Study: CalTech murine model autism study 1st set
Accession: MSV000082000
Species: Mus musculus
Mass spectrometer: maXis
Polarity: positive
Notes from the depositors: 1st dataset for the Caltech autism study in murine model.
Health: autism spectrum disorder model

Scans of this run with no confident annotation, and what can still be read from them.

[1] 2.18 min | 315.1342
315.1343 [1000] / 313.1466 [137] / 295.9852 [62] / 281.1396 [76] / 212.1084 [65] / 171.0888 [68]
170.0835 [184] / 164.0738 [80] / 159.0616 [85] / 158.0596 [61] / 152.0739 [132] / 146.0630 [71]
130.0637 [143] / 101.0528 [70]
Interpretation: Ion formula probably C17H19N2O4+.

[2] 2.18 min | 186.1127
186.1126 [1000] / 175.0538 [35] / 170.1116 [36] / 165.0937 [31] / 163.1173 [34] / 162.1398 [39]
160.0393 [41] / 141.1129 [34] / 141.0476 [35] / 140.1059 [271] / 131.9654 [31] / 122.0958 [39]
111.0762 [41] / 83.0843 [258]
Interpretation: Likely formula C9H15NO3 ([M+H]+, ion C9H16NO3+).

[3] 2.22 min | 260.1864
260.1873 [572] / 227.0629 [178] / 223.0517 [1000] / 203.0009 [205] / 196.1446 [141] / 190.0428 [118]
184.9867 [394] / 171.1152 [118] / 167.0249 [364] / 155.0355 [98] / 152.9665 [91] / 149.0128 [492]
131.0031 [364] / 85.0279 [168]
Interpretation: The ion is C13H26NO4+. This scan alone may not settle the call. Much of the strong signal is not assigned to this ion.

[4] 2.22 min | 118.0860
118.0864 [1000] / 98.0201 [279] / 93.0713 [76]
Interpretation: Ion formula probably C5H12NO2+. This scan alone may not settle the call.

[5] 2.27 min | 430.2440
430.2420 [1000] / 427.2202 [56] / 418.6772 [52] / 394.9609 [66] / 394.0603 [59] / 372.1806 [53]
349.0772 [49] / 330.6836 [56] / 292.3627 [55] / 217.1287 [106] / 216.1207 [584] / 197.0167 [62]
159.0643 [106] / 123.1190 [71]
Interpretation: Ion formula probably C21H36NO8+. This scan alone may not settle the call.

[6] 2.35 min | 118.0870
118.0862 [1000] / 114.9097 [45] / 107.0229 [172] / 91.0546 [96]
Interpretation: Ion formula probably C5H12NO2+. This scan alone may not settle the call.

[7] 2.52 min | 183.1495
183.1485 [1000] <C10H19N2O+ precursor> / 177.9683 [33] / 172.0866 [70] / 163.0239 [57] / 160.0731 [93] / 159.9698 [143]
156.1388 [805] <C9H18NO+ (loss of HCN)> / 155.9768 [37] / 151.0655 [47] / 149.0103 [54] / 146.0042 [34] / 131.9755 [36]
97.9682 [31] / 77.0050 [41]
Interpretation: Likely formula C10H18N2O ([M+H]+, ion C10H19N2O+). This scan alone may not settle the call. Confidence 0.92.

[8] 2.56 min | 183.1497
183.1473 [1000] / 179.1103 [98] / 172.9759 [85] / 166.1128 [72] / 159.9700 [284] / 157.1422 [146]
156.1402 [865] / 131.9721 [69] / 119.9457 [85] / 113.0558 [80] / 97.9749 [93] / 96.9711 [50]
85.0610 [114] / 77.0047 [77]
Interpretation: Precursor loses HCN to 156.1402.

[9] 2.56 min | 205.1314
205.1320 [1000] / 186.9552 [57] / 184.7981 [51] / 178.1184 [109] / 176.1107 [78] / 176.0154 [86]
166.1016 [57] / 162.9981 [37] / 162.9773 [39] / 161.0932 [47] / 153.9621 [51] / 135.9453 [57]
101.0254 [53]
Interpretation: The ion is C10H18N2NaO+. Another ion of the same compound would help confirm this.

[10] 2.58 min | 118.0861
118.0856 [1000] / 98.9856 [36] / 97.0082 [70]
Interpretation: Ion formula probably C5H12NO2+. This scan alone may not settle the call.

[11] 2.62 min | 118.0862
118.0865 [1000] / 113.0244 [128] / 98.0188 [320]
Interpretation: The ion is C5H12NO2+.

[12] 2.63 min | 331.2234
331.2217 [1000] <C16H31N2O5+ precursor> / 314.1965 [36] <C16H28NO5+ (loss of NH3)> / 307.2141 [24] / 285.2152 [37] <C15H29N2O3+ (loss of CH2O2)> / 219.1003 [34] / 202.0721 [67] <C8H12NO5+ (loss of C8H19N)>
185.0643 [70] / 184.0609 [266] / 171.0196 [24] / 156.0662 [33] <C7H10NO3+ (loss of C9H21NO2)> / 143.0588 [20] / 142.0495 [163] <C6H8NO3+ (loss of C10H23NO2)>
138.0543 [52] <C7H8NO2+ (loss of C9H23NO3)> / 130.0491 [124] <C5H8NO3+>
Interpretation: Likely formula C16H30N2O5 ([M+H]+, ion C16H31N2O5+). Class: Carboxylic acids and derivatives. Confidence 0.87.
Possible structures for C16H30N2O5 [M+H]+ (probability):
  CCCCC(CC)COC(=O)CCNC(CCC(N)=O)C(=O)O (in silico) (0.10)
  CCCCCCCCOC(=O)CCNC(CCC(N)=O)C(=O)O (in silico) (0.03)
  other (0.87)

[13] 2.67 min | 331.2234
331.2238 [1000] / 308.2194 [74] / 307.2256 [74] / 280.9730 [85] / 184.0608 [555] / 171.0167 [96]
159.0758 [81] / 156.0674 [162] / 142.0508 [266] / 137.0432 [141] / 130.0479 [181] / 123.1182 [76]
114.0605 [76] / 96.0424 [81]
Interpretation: The ion is C16H31N2O5+. This scan alone may not settle the call.

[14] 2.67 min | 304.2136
304.2129 [1000] <C15H30NO5+ precursor> / 302.2328 [29] / 224.9241 [27] / 193.0891 [64] / 192.0884 [135] / 174.0748 [62] <C7H12NO4+ (loss of C8H18O)>
156.0661 [34] <C7H10NO3+ (loss of C8H20O2)> / 146.0802 [197] <C6H12NO3+ (loss of C9H18O2)> / 137.0004 [38] / 132.0661 [276] <C5H10NO3+ (loss of C10H20O2)> / 128.0718 [43] <C6H10NO2+ (loss of C9H20O3)> / 121.1061 [24]
114.0577 [32] / 86.0606 [89] <C4H8NO+>
Interpretation: Ion formula probably C15H30NO5+. This scan alone may not settle the call. Confidence 0.72.

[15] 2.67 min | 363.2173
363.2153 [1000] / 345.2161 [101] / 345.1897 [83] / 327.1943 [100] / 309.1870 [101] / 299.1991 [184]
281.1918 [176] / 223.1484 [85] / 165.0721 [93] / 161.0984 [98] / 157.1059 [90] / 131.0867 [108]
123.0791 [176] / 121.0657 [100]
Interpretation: Ion formula probably C21H31O5+.

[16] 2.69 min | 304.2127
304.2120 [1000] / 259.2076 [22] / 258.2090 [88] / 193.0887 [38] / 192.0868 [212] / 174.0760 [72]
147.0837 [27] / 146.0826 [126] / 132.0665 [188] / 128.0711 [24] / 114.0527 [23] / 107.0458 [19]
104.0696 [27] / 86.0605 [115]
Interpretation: Precursor loses CH2O2 to 258.2090. Fragments with one fitting formula: 104.0696 C4H10NO2+, 86.0605 C4H8NO+.

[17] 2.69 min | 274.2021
274.2018 [1000] <C14H28NO4+ precursor> / 258.1820 [33] / 245.1065 [37] / 240.8760 [37] / 228.1922 [43] / 215.0340 [48]
181.0494 [74] / 163.0818 [104] / 162.0749 [419] <C6H12NO4+ (loss of C8H16)> / 131.0063 [28] / 116.0691 [126] / 107.0692 [29] <C4H11O3+ (loss of C10H17NO)>
102.0552 [214] <C4H8NO2+ (loss of C10H20O2)> / 98.0595 [57] <C5H8NO+ (loss of C9H20O3)>
Interpretation: Likely formula C14H27NO4 ([M+H]+, ion C14H28NO4+). Class: Carboxylic acids and derivatives. This scan alone may not settle the call. Confidence 0.79.

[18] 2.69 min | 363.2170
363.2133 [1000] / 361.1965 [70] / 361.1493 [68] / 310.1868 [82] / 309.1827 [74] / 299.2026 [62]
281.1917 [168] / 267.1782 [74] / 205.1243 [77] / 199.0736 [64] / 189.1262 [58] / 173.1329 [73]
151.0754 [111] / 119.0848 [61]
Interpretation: Precursor loses CH2O2 + H2O to 299.2026. Fragments with one fitting formula: 173.1329 C13H17+.

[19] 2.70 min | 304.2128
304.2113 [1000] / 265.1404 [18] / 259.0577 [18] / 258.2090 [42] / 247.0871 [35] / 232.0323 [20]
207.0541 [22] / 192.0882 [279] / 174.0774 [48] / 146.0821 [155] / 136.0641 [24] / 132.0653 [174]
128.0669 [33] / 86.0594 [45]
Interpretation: Precursor loses CH2O2 to 258.2090. Fragments with one fitting formula: 132.0653 C5H10NO3+, 86.0594 C4H8NO+.

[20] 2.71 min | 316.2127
316.2117 [1000] <C16H30NO5+ precursor> / 271.1199 [40] / 270.2024 [56] / 269.1185 [30] / 212.2088 [24] / 204.0888 [161]
198.9998 [28] / 181.1384 [30] / 180.1154 [39] / 158.0821 [119] <C7H12NO3+ (loss of C9H18O2)> / 149.0605 [31] <C9H9O2+ (loss of C7H21NO3)> / 145.0667 [49]
144.0655 [491] <C6H10NO3+ (loss of C10H20O2)> / 122.0586 [39]
Interpretation: Likely formula C16H29NO5 ([M+H]+, ion C16H30NO5+). Confidence 0.82.

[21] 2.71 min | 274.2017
274.2035 [1000] <C14H28NO4+ precursor> / 256.0776 [67] / 251.0863 [71] / 247.0749 [89] / 227.2281 [85] / 226.0511 [73]
181.0522 [131] / 163.0304 [62] / 162.0760 [677] <C6H12NO4+ (loss of C8H16)> / 160.0735 [69] / 159.9989 [60] / 116.0703 [345] <C5H10NO2+ (loss of C9H18O2)>
102.0551 [234] <C4H8NO2+ (loss of C10H20O2)> / 102.0134 [58]
Interpretation: Ion formula probably C14H28NO4+. Class: Carboxylic acids and derivatives. Confidence 0.59.

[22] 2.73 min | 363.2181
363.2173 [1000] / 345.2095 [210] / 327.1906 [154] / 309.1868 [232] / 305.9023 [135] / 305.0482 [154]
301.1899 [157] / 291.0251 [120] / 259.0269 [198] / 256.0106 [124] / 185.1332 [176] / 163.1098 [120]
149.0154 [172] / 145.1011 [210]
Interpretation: Ion formula probably C21H31O5+. This scan alone may not settle the call. Much of the strong signal is not assigned to this ion.

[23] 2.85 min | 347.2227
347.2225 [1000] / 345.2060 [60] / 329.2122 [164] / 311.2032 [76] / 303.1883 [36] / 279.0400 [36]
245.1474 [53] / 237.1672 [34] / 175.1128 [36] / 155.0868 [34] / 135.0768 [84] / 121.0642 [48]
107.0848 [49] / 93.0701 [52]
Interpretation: Ion formula probably C21H31O4+.

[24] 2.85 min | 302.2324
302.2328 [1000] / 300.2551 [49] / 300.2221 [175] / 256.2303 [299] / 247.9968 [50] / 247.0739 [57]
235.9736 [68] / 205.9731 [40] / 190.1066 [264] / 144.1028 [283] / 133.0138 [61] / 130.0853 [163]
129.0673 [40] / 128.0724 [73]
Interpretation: Likely formula C16H31NO4 ([M+H]+, ion C16H32NO4+).

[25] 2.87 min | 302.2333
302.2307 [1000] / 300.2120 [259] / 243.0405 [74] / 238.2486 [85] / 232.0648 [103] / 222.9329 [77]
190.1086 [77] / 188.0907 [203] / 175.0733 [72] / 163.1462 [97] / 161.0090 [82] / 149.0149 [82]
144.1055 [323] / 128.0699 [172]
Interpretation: Ion formula probably C16H32NO4+. This scan alone may not settle the call.

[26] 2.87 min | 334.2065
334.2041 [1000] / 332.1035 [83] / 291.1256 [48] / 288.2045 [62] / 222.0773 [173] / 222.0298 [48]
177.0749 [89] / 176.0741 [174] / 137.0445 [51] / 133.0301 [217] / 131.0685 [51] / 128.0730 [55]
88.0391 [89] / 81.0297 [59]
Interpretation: Ion formula probably C16H32NO4S+. This scan alone may not settle the call.

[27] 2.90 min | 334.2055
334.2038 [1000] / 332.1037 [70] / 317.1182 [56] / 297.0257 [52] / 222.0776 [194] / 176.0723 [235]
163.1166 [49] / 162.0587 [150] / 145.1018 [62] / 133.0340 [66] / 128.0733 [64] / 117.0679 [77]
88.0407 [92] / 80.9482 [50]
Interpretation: The ion is C16H32NO4S+. This scan alone may not settle the call.

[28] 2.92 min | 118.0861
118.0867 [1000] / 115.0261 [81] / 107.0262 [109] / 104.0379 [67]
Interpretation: The ion is C5H12NO2+.

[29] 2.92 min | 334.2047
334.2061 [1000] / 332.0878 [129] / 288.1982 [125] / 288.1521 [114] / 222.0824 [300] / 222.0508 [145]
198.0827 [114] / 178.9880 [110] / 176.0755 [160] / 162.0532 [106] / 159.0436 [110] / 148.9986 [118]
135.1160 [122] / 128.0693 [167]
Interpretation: The ion is C16H32NO4S+. This scan alone may not settle the call.
